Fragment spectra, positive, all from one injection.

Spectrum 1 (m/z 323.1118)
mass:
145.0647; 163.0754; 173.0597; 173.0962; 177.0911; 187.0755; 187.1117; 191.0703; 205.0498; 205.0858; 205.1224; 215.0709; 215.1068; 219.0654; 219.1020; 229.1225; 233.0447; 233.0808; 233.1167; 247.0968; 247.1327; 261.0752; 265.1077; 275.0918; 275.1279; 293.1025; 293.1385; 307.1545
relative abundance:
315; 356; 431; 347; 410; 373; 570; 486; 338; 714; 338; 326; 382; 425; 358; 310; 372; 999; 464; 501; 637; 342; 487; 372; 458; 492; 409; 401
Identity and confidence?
Assigned ions: 233.0808 C13H13O4+, 205.0858 C12H13O3+, 187.1117 C13H15O+. Ion formula probably C16H19O7+. Confidence 0.82. It comes off at 4.2 min.

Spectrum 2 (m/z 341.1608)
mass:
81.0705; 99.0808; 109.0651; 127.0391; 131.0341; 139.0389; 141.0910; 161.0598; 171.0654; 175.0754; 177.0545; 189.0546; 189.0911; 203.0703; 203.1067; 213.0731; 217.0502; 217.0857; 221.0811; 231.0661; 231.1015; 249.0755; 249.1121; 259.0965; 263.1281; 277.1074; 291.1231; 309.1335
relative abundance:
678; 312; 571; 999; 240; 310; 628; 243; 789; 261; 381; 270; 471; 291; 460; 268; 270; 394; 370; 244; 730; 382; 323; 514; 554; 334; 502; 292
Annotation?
Ion formula probably C17H25O7+. This ion alone may not settle the call. Confidence 0.70. It comes off at 4.2 min.

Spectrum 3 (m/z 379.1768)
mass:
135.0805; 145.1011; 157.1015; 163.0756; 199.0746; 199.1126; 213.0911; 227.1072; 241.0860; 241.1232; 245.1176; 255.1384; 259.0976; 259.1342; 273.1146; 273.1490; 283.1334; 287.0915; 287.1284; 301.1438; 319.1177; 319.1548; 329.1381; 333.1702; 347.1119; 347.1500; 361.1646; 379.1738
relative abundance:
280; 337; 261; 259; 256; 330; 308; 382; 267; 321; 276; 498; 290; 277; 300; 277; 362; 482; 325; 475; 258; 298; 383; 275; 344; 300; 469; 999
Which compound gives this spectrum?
Peaks explained: 301.1438 C18H21O4+, 255.1384 C17H19O2+. C20H27O7+; most likely C20H26O7 as [M+H]+. No structure assigned. Confidence 0.88. It comes off at 4.3 min.

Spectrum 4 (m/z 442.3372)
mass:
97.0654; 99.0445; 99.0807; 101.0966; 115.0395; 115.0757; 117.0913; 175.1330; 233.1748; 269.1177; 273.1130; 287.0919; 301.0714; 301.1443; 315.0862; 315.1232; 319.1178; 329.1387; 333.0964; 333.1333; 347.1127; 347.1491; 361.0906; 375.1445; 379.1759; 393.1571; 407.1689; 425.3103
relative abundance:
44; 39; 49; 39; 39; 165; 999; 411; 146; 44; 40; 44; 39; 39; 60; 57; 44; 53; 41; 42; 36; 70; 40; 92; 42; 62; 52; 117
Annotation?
Assigned ions: 175.1330 C9H19O3+, 117.0913 C6H13O2+. [M+NH4]+ of C21H44O8; probably PPG (7), CC(O)COC(C)COC(C)COC(C)COC(C)COC(C)COC(C)CO or a near isomer. Likely class: Organooxygen compounds. Confidence 0.74. It comes off at 4.3 min.
Structure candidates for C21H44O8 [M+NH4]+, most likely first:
  PPG (7), CC(O)COC(C)COC(C)COC(C)COC(C)COC(C)COC(C)CO 0.10
  none of these 0.90

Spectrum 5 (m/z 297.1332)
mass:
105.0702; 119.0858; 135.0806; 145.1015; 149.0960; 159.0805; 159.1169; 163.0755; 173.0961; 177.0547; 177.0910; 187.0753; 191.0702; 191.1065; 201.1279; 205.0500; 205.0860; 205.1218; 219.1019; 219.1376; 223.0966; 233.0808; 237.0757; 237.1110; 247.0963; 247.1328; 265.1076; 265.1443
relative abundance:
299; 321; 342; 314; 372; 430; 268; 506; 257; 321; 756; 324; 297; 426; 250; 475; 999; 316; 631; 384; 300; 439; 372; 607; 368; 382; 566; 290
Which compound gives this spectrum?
Fragments: 265.1076 C14H17O5+, 233.0808 C13H13O4+, 219.1019 C13H15O3+, 205.0860 C12H13O3+, 177.0910 C11H13O2+, 163.0755 C10H11O2+. C15H21O6+; most likely C15H20O6 as [M+H]+. No structure assigned. Confidence 0.79. It comes off at 4.3 min.

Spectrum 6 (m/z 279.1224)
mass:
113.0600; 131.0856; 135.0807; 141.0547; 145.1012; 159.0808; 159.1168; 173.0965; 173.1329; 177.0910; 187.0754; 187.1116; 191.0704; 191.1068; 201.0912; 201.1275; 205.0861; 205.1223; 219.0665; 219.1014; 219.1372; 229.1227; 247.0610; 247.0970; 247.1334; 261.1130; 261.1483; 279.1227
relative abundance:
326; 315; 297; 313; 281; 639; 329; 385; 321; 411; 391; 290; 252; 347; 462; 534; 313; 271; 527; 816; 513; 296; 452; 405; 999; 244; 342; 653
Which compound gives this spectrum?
Fragments: 219.1014 C13H15O3+, 159.0808 C11H11O+. Composition C15H19O5+; not identified further. Confidence 1.00. It comes off at 4.3 min.

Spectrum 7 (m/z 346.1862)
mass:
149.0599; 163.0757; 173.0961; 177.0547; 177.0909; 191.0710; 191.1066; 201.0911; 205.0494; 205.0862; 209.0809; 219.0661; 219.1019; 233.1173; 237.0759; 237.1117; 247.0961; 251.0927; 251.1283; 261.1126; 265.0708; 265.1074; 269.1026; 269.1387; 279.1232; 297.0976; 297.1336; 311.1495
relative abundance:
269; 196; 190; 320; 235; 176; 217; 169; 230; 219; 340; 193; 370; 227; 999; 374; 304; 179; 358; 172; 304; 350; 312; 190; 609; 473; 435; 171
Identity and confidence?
Likely calcium adduct ion: CaC13H33NO5Na+. Confidence 0.60. It comes off at 4.3 min.

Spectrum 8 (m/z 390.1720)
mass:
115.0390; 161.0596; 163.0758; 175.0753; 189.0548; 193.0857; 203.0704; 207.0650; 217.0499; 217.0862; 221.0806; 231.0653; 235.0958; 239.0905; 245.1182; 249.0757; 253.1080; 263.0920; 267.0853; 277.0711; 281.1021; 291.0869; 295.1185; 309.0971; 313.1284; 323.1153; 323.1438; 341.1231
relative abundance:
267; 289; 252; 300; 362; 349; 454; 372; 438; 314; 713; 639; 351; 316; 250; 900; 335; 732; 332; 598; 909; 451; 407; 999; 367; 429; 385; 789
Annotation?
Fragments with one fitting formula: 115.0390 C5H7O3+. It comes off at 4.4 min.

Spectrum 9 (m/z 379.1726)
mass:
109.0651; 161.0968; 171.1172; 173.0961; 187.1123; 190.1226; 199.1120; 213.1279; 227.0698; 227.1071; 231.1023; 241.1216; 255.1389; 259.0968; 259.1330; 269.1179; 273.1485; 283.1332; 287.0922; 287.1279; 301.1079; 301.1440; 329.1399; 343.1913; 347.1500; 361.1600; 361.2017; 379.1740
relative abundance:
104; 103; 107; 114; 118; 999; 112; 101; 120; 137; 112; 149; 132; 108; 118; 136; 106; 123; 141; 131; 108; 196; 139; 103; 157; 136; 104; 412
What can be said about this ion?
C20H27O7+; most likely C20H26O7 as [M+H]+. No structure assigned. Confidence 0.94. It comes off at 4.4 min.

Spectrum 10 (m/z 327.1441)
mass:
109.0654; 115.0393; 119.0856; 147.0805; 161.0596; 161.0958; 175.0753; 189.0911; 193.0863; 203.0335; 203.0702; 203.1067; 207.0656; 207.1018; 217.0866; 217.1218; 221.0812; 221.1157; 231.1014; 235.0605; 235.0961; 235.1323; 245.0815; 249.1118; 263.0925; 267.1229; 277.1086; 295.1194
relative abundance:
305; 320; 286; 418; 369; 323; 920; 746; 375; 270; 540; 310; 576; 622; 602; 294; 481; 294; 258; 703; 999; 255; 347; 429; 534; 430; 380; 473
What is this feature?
Likely calcium adduct ion: CaC13H28O5Na+. Confidence 0.71. It comes off at 4.4 min.

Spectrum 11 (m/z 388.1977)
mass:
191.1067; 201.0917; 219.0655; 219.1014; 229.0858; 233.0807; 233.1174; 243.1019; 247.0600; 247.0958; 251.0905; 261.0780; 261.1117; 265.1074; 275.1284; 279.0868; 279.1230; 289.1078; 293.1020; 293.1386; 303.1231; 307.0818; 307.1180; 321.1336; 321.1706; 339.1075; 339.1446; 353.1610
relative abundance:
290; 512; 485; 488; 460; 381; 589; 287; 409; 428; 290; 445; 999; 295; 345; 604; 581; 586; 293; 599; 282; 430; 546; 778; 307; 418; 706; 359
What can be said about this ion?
Main product ions: 339.1446 C17H23O7+, 321.1336 C17H21O6+, 293.1386 C16H21O5+, 289.1078 C16H17O5+, 279.1230 C15H19O5+, 261.1117 C15H17O4+. C18H30NO8+; most likely C18H26O8 as [M+NH4]+. No structure assigned. Confidence 0.77. It comes off at 4.4 min.

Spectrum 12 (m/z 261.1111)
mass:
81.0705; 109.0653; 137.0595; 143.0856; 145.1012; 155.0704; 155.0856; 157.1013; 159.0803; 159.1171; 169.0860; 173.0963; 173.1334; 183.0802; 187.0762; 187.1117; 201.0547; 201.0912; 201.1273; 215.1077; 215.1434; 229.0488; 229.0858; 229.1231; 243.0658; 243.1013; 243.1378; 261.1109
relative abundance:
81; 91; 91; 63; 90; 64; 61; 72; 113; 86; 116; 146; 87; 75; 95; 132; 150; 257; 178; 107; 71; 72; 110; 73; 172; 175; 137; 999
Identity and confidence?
Ion formula probably C13H18NaO4+. Confidence 0.60. It comes off at 4.5 min.

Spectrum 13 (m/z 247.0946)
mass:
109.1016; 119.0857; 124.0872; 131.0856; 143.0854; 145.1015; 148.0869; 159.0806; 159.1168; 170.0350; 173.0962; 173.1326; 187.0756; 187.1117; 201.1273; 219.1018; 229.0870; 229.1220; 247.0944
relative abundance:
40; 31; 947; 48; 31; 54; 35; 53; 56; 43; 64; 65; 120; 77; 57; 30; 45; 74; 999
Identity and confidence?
Fragment formulas: 187.0756 C12H11O2+, 173.0962 C12H13O+. C12H16NaO4+; most likely C12H16O4 as [M+Na]+. No structure assigned. Confidence 0.84. It comes off at 4.5 min.

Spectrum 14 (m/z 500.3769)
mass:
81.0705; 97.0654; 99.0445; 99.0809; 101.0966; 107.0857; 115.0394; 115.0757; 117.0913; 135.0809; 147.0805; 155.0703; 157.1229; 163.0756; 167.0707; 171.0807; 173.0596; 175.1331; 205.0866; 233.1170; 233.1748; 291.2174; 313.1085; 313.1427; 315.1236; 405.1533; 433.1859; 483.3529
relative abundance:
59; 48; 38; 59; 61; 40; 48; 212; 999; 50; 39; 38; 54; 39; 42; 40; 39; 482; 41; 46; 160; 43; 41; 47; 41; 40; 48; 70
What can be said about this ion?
Main product ions: 483.3529 C24H51O9+, 233.1748 C12H25O4+, 175.1331 C9H19O3+, 117.0913 C6H13O2+, 115.0757 C6H11O2+, 101.0966 C6H13O+. [M+NH4]+ of C24H50O9; probably PPG (8), CC(O)COC(C)COC(C)COC(C)COC(C)COC(C)COC(C)COC(C)CO or a near isomer. Likely class: Organooxygen compounds. Confidence 0.78. It comes off at 4.5 min.
Structure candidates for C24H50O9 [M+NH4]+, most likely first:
  PPG (8), CC(O)COC(C)COC(C)COC(C)COC(C)COC(C)COC(C)COC(C)CO 0.21
  none of these 0.79

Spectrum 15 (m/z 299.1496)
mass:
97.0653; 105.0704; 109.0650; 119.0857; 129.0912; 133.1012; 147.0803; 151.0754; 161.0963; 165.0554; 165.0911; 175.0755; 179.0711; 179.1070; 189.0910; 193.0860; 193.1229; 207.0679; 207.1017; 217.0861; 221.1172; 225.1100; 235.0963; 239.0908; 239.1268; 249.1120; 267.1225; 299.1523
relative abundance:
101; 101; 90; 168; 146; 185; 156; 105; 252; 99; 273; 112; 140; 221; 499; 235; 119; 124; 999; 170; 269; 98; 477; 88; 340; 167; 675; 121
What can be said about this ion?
Fragments: 267.1225 C14H19O5+, 235.0963 C13H15O4+, 207.1017 C12H15O3+, 189.0910 C12H13O2+. C15H23O6+; most likely C15H22O6 as [M+H]+. No structure assigned. Confidence 0.88. It comes off at 4.5 min.

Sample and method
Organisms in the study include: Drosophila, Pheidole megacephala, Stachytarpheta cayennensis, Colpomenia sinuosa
Acquired on: Q Exactive
Preparation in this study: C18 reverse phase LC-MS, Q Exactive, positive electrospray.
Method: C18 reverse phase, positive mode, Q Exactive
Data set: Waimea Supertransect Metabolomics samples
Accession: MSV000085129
